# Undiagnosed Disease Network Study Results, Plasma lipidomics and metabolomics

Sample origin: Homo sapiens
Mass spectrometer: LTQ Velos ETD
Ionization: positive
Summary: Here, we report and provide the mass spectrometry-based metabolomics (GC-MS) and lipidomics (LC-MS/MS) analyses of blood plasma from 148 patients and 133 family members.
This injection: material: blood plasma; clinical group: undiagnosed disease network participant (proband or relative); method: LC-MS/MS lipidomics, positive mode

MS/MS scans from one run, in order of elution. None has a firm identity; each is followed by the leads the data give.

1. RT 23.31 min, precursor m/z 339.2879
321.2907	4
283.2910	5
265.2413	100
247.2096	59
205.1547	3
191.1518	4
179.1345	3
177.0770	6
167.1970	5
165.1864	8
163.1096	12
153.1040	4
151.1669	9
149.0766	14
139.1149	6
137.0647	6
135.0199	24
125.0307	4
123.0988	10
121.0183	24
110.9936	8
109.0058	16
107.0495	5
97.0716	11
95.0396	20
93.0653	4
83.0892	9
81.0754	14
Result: The ion is C21H39O3+. A better scan would help confirm this. Much of the strong signal is not assigned to this ion.

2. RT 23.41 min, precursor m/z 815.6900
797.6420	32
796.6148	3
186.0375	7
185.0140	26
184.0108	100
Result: Ion formula probably C47H94N2O6P+. The selected precursor is its M+2 isotope peak.

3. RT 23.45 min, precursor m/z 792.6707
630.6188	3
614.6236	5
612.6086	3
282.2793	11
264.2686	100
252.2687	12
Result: Likely the lipid HexCer 42:2;O2 (C48H91NO8, [M+H-H2O]+). Confidence 0.82.
Annotated peaks: 252.2687 C17H34N+; 264.2686 C18H34N+; 282.2793 C18H36NO+; 614.6236 C42H80NO+

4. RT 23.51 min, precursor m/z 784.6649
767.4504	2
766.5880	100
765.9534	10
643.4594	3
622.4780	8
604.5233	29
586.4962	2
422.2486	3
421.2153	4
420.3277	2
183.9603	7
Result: The ion is C46H90NO8+. A better scan would help confirm this. Much of the strong signal is not assigned to this ion.

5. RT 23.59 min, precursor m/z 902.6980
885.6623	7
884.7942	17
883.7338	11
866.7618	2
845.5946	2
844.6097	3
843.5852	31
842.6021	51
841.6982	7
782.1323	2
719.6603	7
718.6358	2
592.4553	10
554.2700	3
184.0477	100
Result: Ion formula probably C54H97NO7P+. A better scan would help confirm this.

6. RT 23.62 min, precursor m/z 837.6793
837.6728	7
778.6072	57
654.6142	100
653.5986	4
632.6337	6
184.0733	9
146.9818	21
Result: Likely the lipid SM 42:1;O2 (C47H95N2O6P, [M+Na]+). Confidence 0.82.
Annotated peaks: 146.9818 C2H5NaO4P+; 654.6142 C42H81NNaO2+; 778.6072 C44H86NNaO6P+ (loss of C3H9N); 837.6728 precursor

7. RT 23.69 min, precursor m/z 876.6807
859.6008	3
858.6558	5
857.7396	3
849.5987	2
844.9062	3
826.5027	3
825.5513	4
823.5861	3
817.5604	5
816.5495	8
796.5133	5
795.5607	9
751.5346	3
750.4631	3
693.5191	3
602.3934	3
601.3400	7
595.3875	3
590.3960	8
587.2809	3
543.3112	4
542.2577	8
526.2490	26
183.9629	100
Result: Ion formula probably C52H95NO7P+. A better scan would help confirm this.

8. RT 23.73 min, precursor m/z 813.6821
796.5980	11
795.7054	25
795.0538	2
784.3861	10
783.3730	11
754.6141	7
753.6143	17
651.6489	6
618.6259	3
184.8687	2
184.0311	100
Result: Ion C47H94N2O6P+, likely [M+H]+ of C47H93N2O6P; structure open. A better scan would help confirm this. Confidence 0.79.
Annotated peaks: 753.6143 C45H86O6P+ (loss of C2H8N2)

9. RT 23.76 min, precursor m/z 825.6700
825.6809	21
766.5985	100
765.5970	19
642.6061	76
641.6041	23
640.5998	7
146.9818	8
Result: Tentatively the lipid SM 41:1;O2 (C46H93N2O6P, [M+Na]+). The selected precursor is its M+2 isotope peak. Confidence 0.56.

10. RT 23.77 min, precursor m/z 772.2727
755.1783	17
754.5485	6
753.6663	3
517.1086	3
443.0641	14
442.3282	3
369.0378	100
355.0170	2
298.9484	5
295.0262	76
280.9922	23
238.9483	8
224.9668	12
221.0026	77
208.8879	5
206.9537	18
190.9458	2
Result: Reads as siloxane background ion. A better scan would help confirm this. Confidence 0.93.

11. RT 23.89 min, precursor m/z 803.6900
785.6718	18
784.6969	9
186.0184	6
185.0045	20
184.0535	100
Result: Ion formula probably C46H94N2O6P+. The selected precursor is its M+2 isotope peak.

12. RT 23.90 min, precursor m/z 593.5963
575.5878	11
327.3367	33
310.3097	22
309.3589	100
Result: The ion is C38H77N2O2+. Much of the strong signal is not assigned to this ion.

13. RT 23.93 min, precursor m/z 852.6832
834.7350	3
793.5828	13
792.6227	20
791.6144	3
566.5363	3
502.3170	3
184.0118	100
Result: Ion formula probably C50H95NO7P+. A better scan would help confirm this.

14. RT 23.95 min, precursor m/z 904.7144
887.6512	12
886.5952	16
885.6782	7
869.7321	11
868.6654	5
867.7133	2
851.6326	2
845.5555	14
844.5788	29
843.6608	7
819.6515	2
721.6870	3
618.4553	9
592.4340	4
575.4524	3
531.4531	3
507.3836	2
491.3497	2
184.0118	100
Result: Ion formula probably C54H99NO7P+. A better scan would help confirm this.

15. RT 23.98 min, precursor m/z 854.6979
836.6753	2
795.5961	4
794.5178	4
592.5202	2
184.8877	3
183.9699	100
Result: Ion formula probably C50H97NO7P+. A better scan would help confirm this. Much of the strong signal is not assigned to this ion.
